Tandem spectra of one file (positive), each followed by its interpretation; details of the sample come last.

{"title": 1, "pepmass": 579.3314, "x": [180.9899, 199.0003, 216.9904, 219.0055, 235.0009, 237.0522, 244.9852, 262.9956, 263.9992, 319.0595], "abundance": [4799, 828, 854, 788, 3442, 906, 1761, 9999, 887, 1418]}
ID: Ion C28H52O10P+, likely [M+H]+ of C28H51O10P; structure open. This scan alone may not settle the call. Observed at 8.2 min.
Annotated peaks: m/z 244.9852 C8H6O7P+; m/z 216.9904 C7H6O6P+; m/z 199.0003 C4H8O7P+; m/z 180.9899 C4H6O6P+
Ranked candidates for C28H51O10P [M+H]+: CCCCOC(=O)CC(C(=O)OCCCC)P(=O)(OCCCC)C(CC(=O)OCCCC)C(=O)OCCCC (in silico) (0.13); none of these (0.87)

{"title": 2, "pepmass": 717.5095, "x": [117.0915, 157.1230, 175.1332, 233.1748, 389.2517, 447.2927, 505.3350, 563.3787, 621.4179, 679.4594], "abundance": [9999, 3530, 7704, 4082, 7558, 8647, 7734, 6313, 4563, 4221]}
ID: Ranked ion formulas (unconfirmed): C46H69O6+ (score 0.15, explains 91%). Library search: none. Observed at 9.2 min.

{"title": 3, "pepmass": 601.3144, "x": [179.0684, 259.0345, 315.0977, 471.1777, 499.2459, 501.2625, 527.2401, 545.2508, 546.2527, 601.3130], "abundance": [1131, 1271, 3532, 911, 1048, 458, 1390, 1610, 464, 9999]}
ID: Ion C28H51NaO10P+, likely [M+Na]+ of C28H51O10P; structure open. This scan alone may not settle the call. Observed at 8.2 min.
Annotated peaks: m/z 601.3130 C28H51NaO10P+ (precursor); m/z 545.2508 C24H43NaO10P+; m/z 527.2401 C24H41NaO9P+; m/z 471.1777 C20H33NaO9P+; m/z 179.0684 C8H12NaO3+

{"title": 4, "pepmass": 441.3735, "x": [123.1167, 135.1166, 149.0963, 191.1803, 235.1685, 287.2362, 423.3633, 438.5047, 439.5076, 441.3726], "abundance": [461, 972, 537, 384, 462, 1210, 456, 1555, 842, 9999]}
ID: The ion is C30H49O2+. Class: Prenol lipids. Observed at 9.0 min.
Annotated peaks: m/z 441.3726 C30H49O2+ (precursor); m/z 423.3633 C30H47O+; m/z 287.2362 C20H31O+; m/z 235.1685 C15H23O2+; m/z 191.1803 C14H23+; m/z 149.0963 C10H13O+; m/z 135.1166 C10H15+; m/z 123.1167 C9H15+

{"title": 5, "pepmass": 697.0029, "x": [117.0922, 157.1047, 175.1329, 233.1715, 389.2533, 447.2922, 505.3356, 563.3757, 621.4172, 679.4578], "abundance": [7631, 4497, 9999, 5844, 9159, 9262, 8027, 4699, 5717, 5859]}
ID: No confident formula. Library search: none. Observed at 9.1 min.

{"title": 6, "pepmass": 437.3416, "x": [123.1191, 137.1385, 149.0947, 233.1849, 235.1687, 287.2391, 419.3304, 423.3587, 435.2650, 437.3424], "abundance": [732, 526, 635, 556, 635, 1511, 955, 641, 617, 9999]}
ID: The ion is C30H45O2+. Class: Prenol lipids. This scan alone may not settle the call. Observed at 9.0 min.
Annotated peaks: m/z 437.3424 C30H45O2+ (precursor); m/z 419.3304 C30H43O+; m/z 287.2391 C20H31O+; m/z 235.1687 C15H23O2+; m/z 149.0947 C10H13O+
Ranked candidates for C30H44O2 [M+H]+: CC1CCC2(C)CCC3(C)C(=CC(=O)C4C5(C)C=CC(=O)C(C)(C)C5CCC43C)C2C1C (in silico) (0.12); CC1(C)CCC2(C)CCC3(C)C(=CC(=O)C4C5(C)C=CC(=O)C(C)(C)C5CCC43C)C2C1 (in silico) (0.06); none of these (0.82)

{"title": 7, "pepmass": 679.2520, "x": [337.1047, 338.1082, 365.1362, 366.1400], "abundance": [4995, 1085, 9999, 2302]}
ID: Ranked ion formulas (unconfirmed): C40H39O10+ (score 0.13, explains 91%). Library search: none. Observed at 9.2 min.

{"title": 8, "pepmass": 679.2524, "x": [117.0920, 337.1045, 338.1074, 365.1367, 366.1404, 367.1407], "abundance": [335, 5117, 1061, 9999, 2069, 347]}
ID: Ranked ion formulas (unconfirmed): C40H39O10+ (score 0.16, explains 97%). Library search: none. Observed at 9.0 min.

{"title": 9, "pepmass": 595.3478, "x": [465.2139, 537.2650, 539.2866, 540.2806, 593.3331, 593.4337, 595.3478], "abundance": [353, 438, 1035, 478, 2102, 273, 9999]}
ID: Losses from the precursor: C4H8 to 539.2866. Ranked ion formulas (unconfirmed): C32H51O10+ (score 0.28, explains 75%); C30H52NaO10+ (score 0.09, explains 75%). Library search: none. Observed at 8.8 min.

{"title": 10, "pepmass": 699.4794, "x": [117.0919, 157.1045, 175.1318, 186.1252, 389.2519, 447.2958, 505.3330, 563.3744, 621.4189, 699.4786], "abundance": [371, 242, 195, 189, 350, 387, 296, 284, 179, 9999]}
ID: Tentative composition C38H69NO8P+. The selected precursor is its M+1 isotope peak. Observed at 9.1 min.

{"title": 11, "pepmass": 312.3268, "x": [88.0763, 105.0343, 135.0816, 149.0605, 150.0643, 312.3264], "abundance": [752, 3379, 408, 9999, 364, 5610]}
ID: The ion is C20H42NO+. This scan alone may not settle the call. Some main peaks are unassigned, so the spectrum may be mixed. Observed at 8.9 min.

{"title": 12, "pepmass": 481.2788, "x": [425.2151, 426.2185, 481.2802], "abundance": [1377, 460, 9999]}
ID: Ion C24H42NaO8+, likely [M+Na]+ of C24H42O8; structure open. Class: Carboxylic acids and derivatives. This ion alone may not settle the call. Observed at 8.3 min.
Annotated peaks: m/z 481.2802 C24H42NaO8+ (precursor); m/z 425.2151 C20H34NaO8+

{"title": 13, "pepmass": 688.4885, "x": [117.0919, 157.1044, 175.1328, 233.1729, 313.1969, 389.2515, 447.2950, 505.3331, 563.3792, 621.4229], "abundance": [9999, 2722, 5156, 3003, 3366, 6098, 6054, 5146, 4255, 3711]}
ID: No confident formula. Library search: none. Observed at 9.0 min.

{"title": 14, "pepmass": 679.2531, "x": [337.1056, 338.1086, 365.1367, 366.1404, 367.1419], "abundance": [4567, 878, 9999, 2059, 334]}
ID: Ranked ion formulas (unconfirmed): C40H39O10+ (score 0.13, explains 100%). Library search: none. Observed at 8.5 min.

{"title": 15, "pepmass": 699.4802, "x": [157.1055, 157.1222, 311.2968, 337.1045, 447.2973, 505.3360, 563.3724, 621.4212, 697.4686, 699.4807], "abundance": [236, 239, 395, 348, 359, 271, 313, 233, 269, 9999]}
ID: Tentative composition C38H69NO8P+. The selected precursor is its M+1 isotope peak. Observed at 9.0 min.

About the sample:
Source: Homo sapiens
Instrument: maXis
Preparation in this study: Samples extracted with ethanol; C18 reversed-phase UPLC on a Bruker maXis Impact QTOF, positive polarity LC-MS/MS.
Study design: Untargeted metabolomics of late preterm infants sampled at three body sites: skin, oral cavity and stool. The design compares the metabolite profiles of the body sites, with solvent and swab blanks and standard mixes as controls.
Material: oral cavity swab
Method: C18 RP-UPLC maXis Impact positive mode
Clinical group: healthy late preterm infant
Keywords: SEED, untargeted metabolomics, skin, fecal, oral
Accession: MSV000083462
